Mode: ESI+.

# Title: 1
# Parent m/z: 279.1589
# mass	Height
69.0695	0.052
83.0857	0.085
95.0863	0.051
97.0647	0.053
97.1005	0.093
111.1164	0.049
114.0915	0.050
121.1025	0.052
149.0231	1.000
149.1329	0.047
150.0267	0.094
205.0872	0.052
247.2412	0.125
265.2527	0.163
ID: [M+H]+ of C16H22O4; a weak lead is Dibutyl phthalate, CCCCOC(=O)c1ccccc1C(=O)OCCCC or something close to it. Class: Benzene and substituted derivatives. (p = 0.56). Observed at 887 s.
Candidates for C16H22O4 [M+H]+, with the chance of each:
- Dibutyl phthalate, CCCCOC(=O)c1ccccc1C(=O)OCCCC (23%)
- not listed (77%)

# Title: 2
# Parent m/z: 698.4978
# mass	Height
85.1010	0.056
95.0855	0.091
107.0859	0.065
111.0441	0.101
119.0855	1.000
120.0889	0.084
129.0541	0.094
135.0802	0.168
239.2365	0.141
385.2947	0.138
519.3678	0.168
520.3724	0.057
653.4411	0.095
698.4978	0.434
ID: Candidate ion formulas, none certain: C42H68NO7+ (score 0.66, explains 88%). Top candidate: [M+H]+ of C42H67NO7. Assuming C42H68NO7+: fragment formulas: 519.3678 C31H51O6+, 385.2947 C22H41O5+, 239.2365 C16H31O+, 135.0802 C9H11O+, 119.0855 C9H11+, 111.0441 C6H7O2+. Observed at 1148 s.

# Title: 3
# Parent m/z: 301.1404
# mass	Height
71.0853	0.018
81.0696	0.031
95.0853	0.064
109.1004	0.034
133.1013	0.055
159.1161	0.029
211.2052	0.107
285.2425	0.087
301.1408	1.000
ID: Tentative composition C16H22NaO4+. (p = 0.84). Observed at 782 s.
Candidates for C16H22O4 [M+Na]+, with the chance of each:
- Dibutyl phthalate, CCCCOC(=O)c1ccccc1C(=O)OCCCC (18%)
- not listed (82%)

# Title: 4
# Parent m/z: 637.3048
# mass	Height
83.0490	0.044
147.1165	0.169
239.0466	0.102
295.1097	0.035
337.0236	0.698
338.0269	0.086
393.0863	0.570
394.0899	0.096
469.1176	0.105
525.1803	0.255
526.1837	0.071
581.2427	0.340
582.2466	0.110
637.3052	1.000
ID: Peaks explained: 581.2427 C29H43O8P2+, 525.1803 C25H35O8P2+, 393.0863 C15H23O8P2+, 337.0236 C11H15O8P2+. Tentative composition C33H51O8P2+. (p = 0.58). Observed at 944 s.
Candidates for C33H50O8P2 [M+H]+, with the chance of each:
- CC(C)(C)c1ccc(OP2(=O)OCC3(CO2)COP(=O)(Oc2ccc(C(C)(C)C)cc2C(C)(C)C)OC3)c(C(C)(C)C)c1 (47%)
- not listed (53%)

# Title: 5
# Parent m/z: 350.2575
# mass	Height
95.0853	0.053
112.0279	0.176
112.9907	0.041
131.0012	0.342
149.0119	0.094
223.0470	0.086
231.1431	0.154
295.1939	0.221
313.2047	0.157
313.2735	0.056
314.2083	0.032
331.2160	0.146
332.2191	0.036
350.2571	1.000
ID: Low-mass fragments fit 95.0853 C7H11+. Observed at 882 s.

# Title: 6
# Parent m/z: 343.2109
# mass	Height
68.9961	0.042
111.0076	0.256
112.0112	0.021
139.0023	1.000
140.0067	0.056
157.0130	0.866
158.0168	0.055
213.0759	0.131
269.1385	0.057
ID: Assigned ions: 269.1385 C14H21O5+, 213.0759 C10H13O5+, 157.0130 C6H5O5+, 111.0076 C5H3O3+. [M+H]+ of C18H30O6; a weak lead is tributyl (Z)-prop-1-ene-1,2,3-tricarboxylate, CCCCOC(=O)C=C(CC(=O)OCCCC)C(=O)OCCCC or something close to it. (p = 0.52). Observed at 865 s.

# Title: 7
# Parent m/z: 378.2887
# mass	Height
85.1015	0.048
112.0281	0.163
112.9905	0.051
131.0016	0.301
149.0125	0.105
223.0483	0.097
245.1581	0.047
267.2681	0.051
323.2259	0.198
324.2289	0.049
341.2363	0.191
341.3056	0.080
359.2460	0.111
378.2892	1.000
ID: Low-mass fragments fit 85.1015 C6H13+. Observed at 975 s.

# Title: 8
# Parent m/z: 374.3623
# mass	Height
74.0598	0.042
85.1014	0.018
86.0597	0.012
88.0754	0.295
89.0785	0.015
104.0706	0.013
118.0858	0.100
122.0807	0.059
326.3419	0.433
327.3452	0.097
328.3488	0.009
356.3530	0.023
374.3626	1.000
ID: [M+H]+ of C22H47NO3; a weak lead is N,N-bis(2-hydroxyethyl)octadecan-1-amine oxide, CCCCCCCCCCCCCCCCCC[N+]([O-])(CCO)CCO or something close to it. Class: Organonitrogen compounds. (p = 0.57). Observed at 811 s.
Candidates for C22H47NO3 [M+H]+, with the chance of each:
- N,N-bis(2-hydroxyethyl)octadecan-1-amine oxide, CCCCCCCCCCCCCCCCCC[N+]([O-])(CCO)CCO (57%)
- not listed (43%)

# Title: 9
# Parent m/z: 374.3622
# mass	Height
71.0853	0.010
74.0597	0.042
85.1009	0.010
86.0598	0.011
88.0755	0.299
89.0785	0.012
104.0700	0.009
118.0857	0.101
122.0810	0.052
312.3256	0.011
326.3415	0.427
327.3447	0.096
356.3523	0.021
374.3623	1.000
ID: [M+H]+ of C22H47NO3; a weak lead is N,N-bis(2-hydroxyethyl)octadecan-1-amine oxide, CCCCCCCCCCCCCCCCCC[N+]([O-])(CCO)CCO or something close to it. Class: Organonitrogen compounds. (p = 0.58). Observed at 813 s.
Candidates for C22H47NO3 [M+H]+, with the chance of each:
- N,N-bis(2-hydroxyethyl)octadecan-1-amine oxide, CCCCCCCCCCCCCCCCCC[N+]([O-])(CCO)CCO (58%)
- not listed (42%)

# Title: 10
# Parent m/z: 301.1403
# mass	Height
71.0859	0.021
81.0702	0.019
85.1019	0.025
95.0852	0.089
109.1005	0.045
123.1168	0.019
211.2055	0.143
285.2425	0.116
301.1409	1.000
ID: Tentative composition C16H22NaO4+. Observed at 783 s.

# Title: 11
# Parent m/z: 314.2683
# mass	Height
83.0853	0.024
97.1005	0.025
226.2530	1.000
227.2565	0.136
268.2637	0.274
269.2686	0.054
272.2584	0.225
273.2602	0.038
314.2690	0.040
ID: [M+H]+ of C18H35NO3; a weak lead is 2-acetamidohexadecanoic acid, CCCCCCCCCCCCCCC(NC(C)=O)C(=O)O or something close to it. Class: Carboxylic acids and derivatives. (p = 0.68). Observed at 798 s.
Candidates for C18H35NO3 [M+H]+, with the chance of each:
- 2-acetamidohexadecanoic acid, CCCCCCCCCCCCCCC(NC(C)=O)C(=O)O (68%)
- 2-acetamido-4-hexyldecanoic acid, CCCCCCC(CCCCCC)CC(NC(C)=O)C(=O)O (4%)
- not listed (28%)

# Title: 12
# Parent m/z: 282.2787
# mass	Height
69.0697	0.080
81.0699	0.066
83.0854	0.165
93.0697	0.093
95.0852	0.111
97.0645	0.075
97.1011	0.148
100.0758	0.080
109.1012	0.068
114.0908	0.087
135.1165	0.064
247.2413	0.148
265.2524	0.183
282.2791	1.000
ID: Tentatively the lipid FA 18:1 amide (C18H35NO, [M+H]+). (p = 0.51). Observed at 887 s.

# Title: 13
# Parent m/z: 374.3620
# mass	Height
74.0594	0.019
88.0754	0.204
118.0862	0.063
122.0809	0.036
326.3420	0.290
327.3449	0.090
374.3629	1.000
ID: [M+H]+ of C22H47NO3; a weak lead is N,N-bis(2-hydroxyethyl)octadecan-1-amine oxide, CCCCCCCCCCCCCCCCCC[N+]([O-])(CCO)CCO or something close to it. (p = 0.56). Observed at 810 s.
Candidates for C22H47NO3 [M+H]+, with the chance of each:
- N,N-bis(2-hydroxyethyl)octadecan-1-amine oxide, CCCCCCCCCCCCCCCCCC[N+]([O-])(CCO)CCO (56%)
- not listed (44%)

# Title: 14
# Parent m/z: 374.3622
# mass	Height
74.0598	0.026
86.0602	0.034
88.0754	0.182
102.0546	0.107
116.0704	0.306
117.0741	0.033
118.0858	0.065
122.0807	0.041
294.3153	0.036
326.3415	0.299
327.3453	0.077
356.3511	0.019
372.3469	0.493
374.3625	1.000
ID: C22H48NO3+; most likely C22H47NO3 as [M+H]+. No structure assigned. (p = 0.70). Observed at 827 s.
Candidates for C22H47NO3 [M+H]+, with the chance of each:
- N,N-bis(2-hydroxyethyl)octadecan-1-amine oxide, CCCCCCCCCCCCCCCCCC[N+]([O-])(CCO)CCO (14%)
- not listed (86%)

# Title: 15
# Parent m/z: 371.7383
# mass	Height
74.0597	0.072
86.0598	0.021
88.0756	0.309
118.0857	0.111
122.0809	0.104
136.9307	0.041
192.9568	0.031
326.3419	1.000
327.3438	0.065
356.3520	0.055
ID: Low-mass fragments fit 122.0809 C4H12NO3+, 118.0857 C5H12NO2+, 88.0756 C4H10NO+, 74.0597 C3H8NO+. Observed at 812 s.

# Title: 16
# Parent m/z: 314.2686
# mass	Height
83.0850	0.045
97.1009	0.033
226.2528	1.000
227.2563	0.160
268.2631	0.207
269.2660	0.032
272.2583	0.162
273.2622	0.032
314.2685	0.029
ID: Fragments: 268.2631 C17H34NO+, 226.2528 C15H32N+. [M+H]+ of C18H35NO3; a weak lead is 2-acetamidohexadecanoic acid, CCCCCCCCCCCCCCC(NC(C)=O)C(=O)O or something close to it. (p = 0.68). Observed at 799 s.
Candidates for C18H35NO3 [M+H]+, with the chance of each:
- 2-acetamidohexadecanoic acid, CCCCCCCCCCCCCCC(NC(C)=O)C(=O)O (68%)
- 2-acetamido-4-hexyldecanoic acid, CCCCCCC(CCCCCC)CC(NC(C)=O)C(=O)O (4%)
- not listed (28%)

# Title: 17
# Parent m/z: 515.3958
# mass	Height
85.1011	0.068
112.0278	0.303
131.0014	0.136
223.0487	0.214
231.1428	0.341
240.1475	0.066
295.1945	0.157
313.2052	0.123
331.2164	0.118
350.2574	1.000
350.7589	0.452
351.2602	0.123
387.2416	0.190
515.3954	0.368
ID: Low-mass fragments fit 85.1011 C6H13+. Observed at 876 s.

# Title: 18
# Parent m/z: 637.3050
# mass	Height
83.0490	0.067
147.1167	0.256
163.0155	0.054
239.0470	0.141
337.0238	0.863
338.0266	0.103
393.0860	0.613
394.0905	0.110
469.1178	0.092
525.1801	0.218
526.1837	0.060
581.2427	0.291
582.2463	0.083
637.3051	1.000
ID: Tentative composition C33H51O8P2+. (p = 0.58). Observed at 941 s.
Candidates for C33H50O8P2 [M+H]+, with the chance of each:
- CC(C)(C)c1ccc(OP2(=O)OCC3(CO2)COP(=O)(Oc2ccc(C(C)(C)C)cc2C(C)(C)C)OC3)c(C(C)(C)C)c1 (47%)
- not listed (53%)

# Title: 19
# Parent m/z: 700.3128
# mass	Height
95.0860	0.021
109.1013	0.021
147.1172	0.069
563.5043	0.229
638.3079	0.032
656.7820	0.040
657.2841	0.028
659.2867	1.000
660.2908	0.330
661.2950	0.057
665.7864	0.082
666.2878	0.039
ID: Candidate ion formulas, none certain: C40H46NO10+ (score 0.14, explains 60%). Low-mass fragments fit 147.1172 C11H15+. Observed at 943 s.

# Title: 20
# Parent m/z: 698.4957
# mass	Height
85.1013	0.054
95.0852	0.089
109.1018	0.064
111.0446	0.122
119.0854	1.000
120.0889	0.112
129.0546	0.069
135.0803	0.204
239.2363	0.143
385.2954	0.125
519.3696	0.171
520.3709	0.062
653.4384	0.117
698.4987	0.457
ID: Neutral losses: C2H7N to 653.4384. Low-mass fragments fit 135.0803 C9H11O+, 129.0546 C6H9O3+, 119.0854 C9H11+, 111.0446 C6H7O2+, 95.0852 C7H11+. Observed at 1146 s.

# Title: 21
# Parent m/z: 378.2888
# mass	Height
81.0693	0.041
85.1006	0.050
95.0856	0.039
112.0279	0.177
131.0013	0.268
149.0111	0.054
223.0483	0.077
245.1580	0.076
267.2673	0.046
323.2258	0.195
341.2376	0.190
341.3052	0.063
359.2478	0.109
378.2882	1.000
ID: Low-mass fragments fit 95.0856 C7H11+, 85.1006 C6H13+, 81.0693 C6H9+. Observed at 976 s.

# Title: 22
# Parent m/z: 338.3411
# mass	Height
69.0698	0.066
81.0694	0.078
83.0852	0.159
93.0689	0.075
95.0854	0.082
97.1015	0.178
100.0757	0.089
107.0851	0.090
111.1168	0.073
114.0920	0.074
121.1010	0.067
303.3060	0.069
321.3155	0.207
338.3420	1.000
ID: Tentatively the lipid FA 22:1 amide (C22H43NO, [M+H]+). (p = 0.54). Observed at 1081 s.

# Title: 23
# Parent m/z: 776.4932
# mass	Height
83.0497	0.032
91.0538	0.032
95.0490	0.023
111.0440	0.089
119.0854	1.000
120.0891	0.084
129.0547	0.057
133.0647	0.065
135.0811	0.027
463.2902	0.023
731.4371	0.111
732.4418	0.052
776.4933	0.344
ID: Neutral losses: C2H7N to 731.4371. Low-mass fragments fit 129.0547 C6H9O3+, 119.0854 C9H11+, 111.0440 C6H7O2+. Observed at 1156 s.

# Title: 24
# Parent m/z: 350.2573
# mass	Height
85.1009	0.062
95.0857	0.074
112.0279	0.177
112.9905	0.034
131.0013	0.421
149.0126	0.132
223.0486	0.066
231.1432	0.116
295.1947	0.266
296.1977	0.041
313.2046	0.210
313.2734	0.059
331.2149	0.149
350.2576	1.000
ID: Low-mass fragments fit 95.0857 C7H11+, 85.1009 C6H13+. Observed at 883 s.

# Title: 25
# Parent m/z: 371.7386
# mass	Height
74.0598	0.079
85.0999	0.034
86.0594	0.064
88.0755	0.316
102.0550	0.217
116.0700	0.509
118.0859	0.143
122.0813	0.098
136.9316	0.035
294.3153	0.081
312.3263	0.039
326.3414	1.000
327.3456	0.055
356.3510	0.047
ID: Low-mass fragments fit 122.0813 C4H12NO3+, 118.0859 C5H12NO2+, 116.0700 C5H10NO2+, 102.0550 C4H8NO2+, 88.0755 C4H10NO+. Observed at 825 s.

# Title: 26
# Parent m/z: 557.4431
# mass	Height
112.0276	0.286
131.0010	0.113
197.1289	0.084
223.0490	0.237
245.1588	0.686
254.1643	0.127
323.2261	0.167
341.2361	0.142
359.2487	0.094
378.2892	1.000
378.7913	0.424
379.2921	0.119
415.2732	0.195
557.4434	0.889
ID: No confident match or formula. Observed at 972 s.

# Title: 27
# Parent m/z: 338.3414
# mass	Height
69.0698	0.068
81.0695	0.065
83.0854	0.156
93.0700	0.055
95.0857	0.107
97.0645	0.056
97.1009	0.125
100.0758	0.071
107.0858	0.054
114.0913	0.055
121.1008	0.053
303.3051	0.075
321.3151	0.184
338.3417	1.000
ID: Assigned ions: 321.3151 C22H41O+, 303.3051 C22H39+, 100.0758 C5H10NO+, 97.1009 C7H13+, 95.0857 C7H11+, 83.0854 C6H11+. C22H44NO+; most likely C22H43NO as [M+H]+. No structure assigned. (p = 0.96). Observed at 1065 s.

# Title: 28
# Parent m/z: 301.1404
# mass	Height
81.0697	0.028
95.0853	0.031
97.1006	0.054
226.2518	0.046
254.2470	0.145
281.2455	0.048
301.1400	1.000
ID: Tentative composition C16H22NaO4+. This scan alone may not settle the call. Observed at 796 s.

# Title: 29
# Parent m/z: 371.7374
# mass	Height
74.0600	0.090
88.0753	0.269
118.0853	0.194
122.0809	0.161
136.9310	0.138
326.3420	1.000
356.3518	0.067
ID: Low-mass fragments fit 122.0809 C4H12NO3+, 88.0753 C4H10NO+, 74.0600 C3H8NO+. Observed at 811 s.

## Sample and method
Source: Burkholderia
Instrument: impact
Medium: LB
Time: 48 h
Extract: ethyl acetate
Data set: Burkholderia trimethoprim LB
Tags: Burkholderia, Trimethoprim
